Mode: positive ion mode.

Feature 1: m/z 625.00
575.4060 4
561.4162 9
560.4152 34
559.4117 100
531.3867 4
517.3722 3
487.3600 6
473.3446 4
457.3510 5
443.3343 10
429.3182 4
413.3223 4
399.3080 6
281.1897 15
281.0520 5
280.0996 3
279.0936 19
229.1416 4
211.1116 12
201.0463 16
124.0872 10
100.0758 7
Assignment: Likely siloxane background ion. A better scan would help confirm this. tR 918 s.

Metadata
Source given for the study: cover crops
Setting: hydroponic
Method: UPLC T3 column, positive mode, Q-TOF DIA
Material: root exudate
Title: CoverCrop RootExudates LCMS/MS DIA
